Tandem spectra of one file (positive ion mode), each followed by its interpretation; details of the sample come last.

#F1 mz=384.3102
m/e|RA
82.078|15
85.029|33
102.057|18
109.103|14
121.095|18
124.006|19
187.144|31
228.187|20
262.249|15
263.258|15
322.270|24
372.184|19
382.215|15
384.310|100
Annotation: Best ion formula, uncertain: C22H42NO4+. This scan alone may not settle the call. Much of the strong signal is not assigned to this ion. Elutes at 7.5 min.

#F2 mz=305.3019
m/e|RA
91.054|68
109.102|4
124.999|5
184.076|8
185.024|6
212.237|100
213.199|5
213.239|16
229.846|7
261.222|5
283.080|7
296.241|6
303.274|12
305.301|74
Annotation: [M]+ of C21H38N; probably Benzododecinium, CCCCCCCCCCCC[N+](C)(C)Cc1ccccc1 or a near isomer. What was isolated is the M+1 isotope of that ion. Estimated probability 0.83. Elutes at 7.5 min.

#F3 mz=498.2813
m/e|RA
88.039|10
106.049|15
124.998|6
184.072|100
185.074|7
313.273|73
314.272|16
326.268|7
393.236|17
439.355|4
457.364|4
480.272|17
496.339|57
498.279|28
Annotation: A weak lead: LPS 16:0, C22H44NO9P, [M+H]+. Estimated probability 0.68. Elutes at 7.5 min.
Fragment ions: m/z 88.039 C3H6NO2+; m/z 106.049 C3H8NO3+; m/z 124.998 C2H6O4P+; m/z 184.072 C5H15NO4P+; m/z 313.273 C19H37O3+; m/z 326.268 C19H36NO3+; m/z 393.236 C19H38O6P+; m/z 480.272 C22H43NO8P+ (loss of H2O); m/z 498.279 C22H45NO9P+ precursor

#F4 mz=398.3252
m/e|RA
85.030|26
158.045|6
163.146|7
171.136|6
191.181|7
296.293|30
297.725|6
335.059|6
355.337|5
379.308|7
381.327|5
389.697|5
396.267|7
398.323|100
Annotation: Best ion formula, uncertain: C23H44NO4+. Elutes at 7.5 min.

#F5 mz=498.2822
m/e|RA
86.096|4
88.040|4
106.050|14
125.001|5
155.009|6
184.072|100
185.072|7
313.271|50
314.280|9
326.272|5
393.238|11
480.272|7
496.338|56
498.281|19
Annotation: A weak lead: LPS 16:0, C22H44NO9P, [M+H]+. Estimated probability 0.68. Elutes at 7.5 min.
Fragment ions: m/z 86.096 C5H12N+; m/z 106.050 C3H8NO3+; m/z 125.001 C2H6O4P+; m/z 155.009 C3H8O5P+; m/z 184.072 C5H15NO4P+; m/z 313.271 C19H37O3+; m/z 393.238 C19H38O6P+; m/z 480.272 C22H43NO8P+ (loss of H2O); m/z 498.281 C22H45NO9P+ precursor

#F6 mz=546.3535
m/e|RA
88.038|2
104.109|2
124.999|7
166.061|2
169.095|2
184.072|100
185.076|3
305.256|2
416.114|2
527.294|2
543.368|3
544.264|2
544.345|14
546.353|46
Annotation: Ion C28H53NO7P+, likely [M+H]+ of C28H52NO7P; structure open. Estimated probability 0.93. Elutes at 7.5 min.
Fragment ions: m/z 124.999 C2H6O4P+; m/z 184.072 C5H15NO4P+; m/z 546.353 C28H53NO7P+ precursor

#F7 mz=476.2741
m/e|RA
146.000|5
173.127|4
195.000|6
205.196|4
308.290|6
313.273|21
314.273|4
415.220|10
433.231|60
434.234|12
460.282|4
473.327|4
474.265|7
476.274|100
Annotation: Probably LPE 16:0, C21H44NO7P, as [M+Na]+. Estimated probability 0.71. Elutes at 7.6 min.
Fragment ions: m/z 146.000 C4H5NO3P+; m/z 195.000 C3H9NaO6P+; m/z 313.273 C19H37O3+; m/z 415.220 C19H37NaO6P+ (loss of C2H7NO); m/z 433.231 C19H39NaO7P+ (loss of C2H5N); m/z 476.274 C21H44NNaO7P+ precursor

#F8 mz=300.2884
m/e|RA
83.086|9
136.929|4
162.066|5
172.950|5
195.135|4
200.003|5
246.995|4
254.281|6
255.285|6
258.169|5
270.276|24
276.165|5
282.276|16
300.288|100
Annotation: The ion is C18H38NO2+. Elutes at 7.6 min.

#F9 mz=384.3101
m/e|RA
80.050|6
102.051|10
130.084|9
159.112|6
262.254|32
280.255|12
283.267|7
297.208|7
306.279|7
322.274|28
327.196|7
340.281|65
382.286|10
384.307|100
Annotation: Best ion formula, uncertain: C22H42NO4+. This scan alone may not settle the call. Estimated probability 0.79. Elutes at 7.6 min.
Fragment ions: m/z 80.050 C5H6N+; m/z 130.084 C6H12NO2+; m/z 262.254 C18H32N+; m/z 306.279 C20H36NO+ (loss of C2H6O3); m/z 322.274 C20H36NO2+ (loss of C2H6O2); m/z 340.281 C20H38NO3+ (loss of C2H4O); m/z 384.307 C22H42NO4+ precursor

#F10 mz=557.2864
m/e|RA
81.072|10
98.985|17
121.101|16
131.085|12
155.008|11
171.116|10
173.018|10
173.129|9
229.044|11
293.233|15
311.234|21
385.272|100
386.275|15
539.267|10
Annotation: A weak lead: LPG 22:6, C28H45O9P, [M+H]+. Estimated probability 0.52. Elutes at 7.6 min.
Fragment ions: m/z 98.985 H4O4P+; m/z 121.101 C9H13+; m/z 131.085 C10H11+; m/z 171.116 C13H15+; m/z 229.044 C6H14O7P+; m/z 293.233 C15H33O5+

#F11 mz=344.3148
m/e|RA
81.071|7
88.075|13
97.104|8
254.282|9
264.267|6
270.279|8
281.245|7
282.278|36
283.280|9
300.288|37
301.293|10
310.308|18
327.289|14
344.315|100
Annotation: Best ion formula, uncertain: C20H42NO3+. Estimated probability 0.83. Elutes at 7.7 min.
Fragment ions: m/z 88.075 C4H10NO+; m/z 254.282 C17H36N+ (loss of C3H6O3); m/z 264.267 C18H34N+ (loss of C2H8O3); m/z 270.279 C17H36NO+ (loss of C3H6O2); m/z 281.245 C18H33O2+ (loss of C2H9NO); m/z 282.278 C18H36NO+ (loss of C2H6O2); m/z 300.288 C18H38NO2+ (loss of C2H4O); m/z 327.289 C20H39O3+ (loss of NH3); m/z 344.315 C20H42NO3+ precursor

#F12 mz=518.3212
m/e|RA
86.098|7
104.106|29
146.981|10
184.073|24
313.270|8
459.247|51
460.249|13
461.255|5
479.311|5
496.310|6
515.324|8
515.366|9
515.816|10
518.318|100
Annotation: Probably LPC 16:0, C24H50NO7P, as [M+Na]+. Estimated probability 0.80. Elutes at 7.7 min.
Fragment ions: m/z 104.106 C5H14NO+; m/z 146.981 C2H5NaO4P+; m/z 313.270 C19H37O3+; m/z 459.247 C21H41NaO7P+ (loss of C3H9N); m/z 518.318 C24H50NNaO7P+ precursor

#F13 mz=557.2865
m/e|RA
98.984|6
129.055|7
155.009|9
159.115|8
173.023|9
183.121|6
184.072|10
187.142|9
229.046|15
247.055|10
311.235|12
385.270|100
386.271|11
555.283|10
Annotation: Probably LPG 22:6, C28H45O9P, as [M+H]+. Estimated probability 0.75. Elutes at 7.7 min.
Fragment ions: m/z 98.984 H4O4P+; m/z 129.055 C6H9O3+; m/z 155.009 C3H8O5P+; m/z 159.115 C12H15+

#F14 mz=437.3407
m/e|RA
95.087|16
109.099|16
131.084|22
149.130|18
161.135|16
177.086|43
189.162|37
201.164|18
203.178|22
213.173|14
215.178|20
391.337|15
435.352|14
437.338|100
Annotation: Best ion formula, uncertain: C30H45O2+. Elutes at 7.7 min.

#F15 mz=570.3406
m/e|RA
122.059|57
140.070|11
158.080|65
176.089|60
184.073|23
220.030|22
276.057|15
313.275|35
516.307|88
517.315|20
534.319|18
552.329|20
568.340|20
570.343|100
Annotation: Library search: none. Ranked ion formulas (unconfirmed): C33H48NO7+ (84% of fragment height). Under C33H48NO7+: peaks explained: 552.329 C33H46NO6+, 534.319 C33H44NO5+, 517.315 C30H45O7+, 516.307 C33H42NO4+, 184.073 C12H10NO+, 176.089 C7H14NO4+, 158.080 C7H12NO3+, 140.070 C7H10NO2+, 122.059 C7H8NO+. Precursor loses H2O to 552.329, 2 H2O to 534.319, 3 H2O to 516.307. Elutes at 7.7 min.

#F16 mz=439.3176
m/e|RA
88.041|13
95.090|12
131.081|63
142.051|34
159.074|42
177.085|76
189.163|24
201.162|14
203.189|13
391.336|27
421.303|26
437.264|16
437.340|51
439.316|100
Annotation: Best ion formula, uncertain: C27H44NaO3+. This ion alone may not settle the call. Elutes at 7.7 min.

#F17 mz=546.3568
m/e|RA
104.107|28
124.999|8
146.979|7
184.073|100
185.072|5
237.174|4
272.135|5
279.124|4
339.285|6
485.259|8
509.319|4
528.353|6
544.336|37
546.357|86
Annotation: Best ion formula, uncertain: C28H53NO7P+. Likely class: Glycerophospholipids. Estimated probability 0.82. Elutes at 7.7 min.
Fragment ions: m/z 104.107 C5H14NO+; m/z 124.999 C2H6O4P+; m/z 339.285 C21H39O3+; m/z 546.357 C28H53NO7P+ precursor

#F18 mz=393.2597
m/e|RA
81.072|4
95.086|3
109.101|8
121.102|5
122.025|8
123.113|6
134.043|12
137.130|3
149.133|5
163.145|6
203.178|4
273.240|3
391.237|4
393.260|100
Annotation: Best ion formula, uncertain: C23H37O5+. This scan alone may not settle the call. Elutes at 7.7 min.

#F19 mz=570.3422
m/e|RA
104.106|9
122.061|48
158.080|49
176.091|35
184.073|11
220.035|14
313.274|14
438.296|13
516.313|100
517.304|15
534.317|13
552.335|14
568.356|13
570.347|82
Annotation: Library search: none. No formula scored well. Precursor loses H2O to 552.335, 2 H2O to 534.317, 3 H2O to 516.313. Small ions: 104.106 C5H14NO+. Elutes at 7.7 min.

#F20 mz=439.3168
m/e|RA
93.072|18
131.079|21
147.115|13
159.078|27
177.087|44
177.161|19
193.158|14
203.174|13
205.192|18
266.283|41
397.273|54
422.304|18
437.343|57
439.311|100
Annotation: The ion is C27H44NaO3+. This ion alone may not settle the call. Elutes at 7.8 min.

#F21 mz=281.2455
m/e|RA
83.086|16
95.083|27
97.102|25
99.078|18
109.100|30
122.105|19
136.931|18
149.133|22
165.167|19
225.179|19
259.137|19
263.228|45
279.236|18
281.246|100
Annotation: The ion is C18H33O2+. Much of the strong signal is not assigned to this ion. Elutes at 7.8 min.

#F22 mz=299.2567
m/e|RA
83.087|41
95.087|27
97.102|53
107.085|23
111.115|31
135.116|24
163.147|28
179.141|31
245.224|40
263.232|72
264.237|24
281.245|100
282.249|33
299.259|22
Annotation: The ion is C18H35O3+. Estimated probability 1.00. Elutes at 7.8 min.
Fragment ions: m/z 83.087 C6H11+; m/z 107.085 C8H11+; m/z 111.115 C8H15+; m/z 135.116 C10H15+; m/z 163.147 C12H19+; m/z 245.224 C18H29+ (loss of 3 H2O); m/z 281.245 C18H33O2+ (loss of H2O); m/z 299.259 C18H35O3+ precursor

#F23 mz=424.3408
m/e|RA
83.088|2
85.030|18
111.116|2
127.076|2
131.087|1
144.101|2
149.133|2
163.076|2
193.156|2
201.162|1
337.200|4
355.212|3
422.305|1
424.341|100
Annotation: Best ion formula, uncertain: C25H46NO4+. Elutes at 7.8 min.

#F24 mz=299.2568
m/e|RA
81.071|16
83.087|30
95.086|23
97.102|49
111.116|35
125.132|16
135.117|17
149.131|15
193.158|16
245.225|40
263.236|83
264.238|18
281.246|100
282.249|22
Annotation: The ion is C18H35O3+. Estimated probability 1.00. Elutes at 7.8 min.
Fragment ions: m/z 95.086 C7H11+; m/z 97.102 C7H13+; m/z 111.116 C8H15+; m/z 125.132 C9H17+; m/z 135.117 C10H15+; m/z 149.131 C11H17+; m/z 245.225 C18H29+ (loss of 3 H2O); m/z 263.236 C18H31O+ (loss of 2 H2O); m/z 281.246 C18H33O2+ (loss of H2O)

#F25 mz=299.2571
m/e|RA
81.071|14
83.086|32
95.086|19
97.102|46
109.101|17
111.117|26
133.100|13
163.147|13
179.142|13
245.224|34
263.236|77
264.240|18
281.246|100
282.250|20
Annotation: The ion is C18H35O3+. Estimated probability 1.00. Elutes at 7.8 min.
Fragment ions: m/z 81.071 C6H9+; m/z 83.086 C6H11+; m/z 95.086 C7H11+; m/z 97.102 C7H13+; m/z 109.101 C8H13+; m/z 111.117 C8H15+; m/z 133.100 C10H13+; m/z 163.147 C12H19+; m/z 245.224 C18H29+ (loss of 3 H2O); m/z 263.236 C18H31O+ (loss of 2 H2O); m/z 281.246 C18H33O2+ (loss of H2O)

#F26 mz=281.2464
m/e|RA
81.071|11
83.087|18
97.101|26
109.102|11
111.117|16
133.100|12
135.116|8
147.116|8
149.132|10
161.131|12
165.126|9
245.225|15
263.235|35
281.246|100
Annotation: Ion C18H33O2+, likely [M+H]+ of C18H32O2; structure open. Likely class: Fatty Acyls. Estimated probability 0.82. Elutes at 7.8 min.
Fragment ions: m/z 81.071 C6H9+; m/z 83.087 C6H11+; m/z 97.101 C7H13+; m/z 109.102 C8H13+; m/z 111.117 C8H15+; m/z 133.100 C10H13+; m/z 135.116 C10H15+; m/z 147.116 C11H15+; m/z 149.132 C11H17+; m/z 165.126 C11H17O+; m/z 245.225 C18H29+ (loss of 2 H2O); m/z 263.235 C18H31O+ (loss of H2O); m/z 281.246 C18H33O2+ precursor

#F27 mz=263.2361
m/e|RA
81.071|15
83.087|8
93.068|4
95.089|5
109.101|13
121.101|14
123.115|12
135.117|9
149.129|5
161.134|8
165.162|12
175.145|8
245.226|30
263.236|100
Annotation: Ion C18H31O+, likely [M+H-H2O]+ of C18H32O2; structure open. Likely class: Fatty Acyls. Estimated probability 0.78. Elutes at 7.8 min.
Fragment ions: m/z 81.071 C6H9+; m/z 93.068 C7H9+; m/z 109.101 C8H13+; m/z 121.101 C9H13+; m/z 123.115 C9H15+; m/z 135.117 C10H15+; m/z 165.162 C12H21+ (loss of C6H10O); m/z 245.226 C18H29+ (loss of H2O); m/z 263.236 C18H31O+ precursor

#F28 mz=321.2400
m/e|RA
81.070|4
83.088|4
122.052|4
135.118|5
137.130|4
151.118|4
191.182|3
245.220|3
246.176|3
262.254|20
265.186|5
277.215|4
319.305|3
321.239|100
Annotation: The ion is C20H33O3+. This scan alone may not settle the call. Elutes at 7.8 min.

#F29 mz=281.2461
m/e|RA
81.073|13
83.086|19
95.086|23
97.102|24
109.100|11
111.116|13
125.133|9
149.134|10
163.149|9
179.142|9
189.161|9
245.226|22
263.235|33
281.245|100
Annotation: Ion C18H33O2+, likely [M+H]+ of C18H32O2; structure open. Estimated probability 0.82. Elutes at 7.8 min.
Fragment ions: m/z 83.086 C6H11+; m/z 95.086 C7H11+; m/z 97.102 C7H13+; m/z 109.100 C8H13+; m/z 111.116 C8H15+; m/z 125.133 C9H17+; m/z 163.149 C12H19+; m/z 179.142 C12H19O+; m/z 245.226 C18H29+ (loss of 2 H2O); m/z 263.235 C18H31O+ (loss of H2O); m/z 281.245 C18H33O2+ precursor

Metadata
Organism: Mus musculus
Instrument: maXis
Health: no IgA
Strain: C57Bl/6
Extract: ethanol-water (9:1)
Method: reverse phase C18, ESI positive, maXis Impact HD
Genotype: Iga knockout
Antibiotics: none
Material: feces
Time: 2 months
Treatment: normal chow diet
Project: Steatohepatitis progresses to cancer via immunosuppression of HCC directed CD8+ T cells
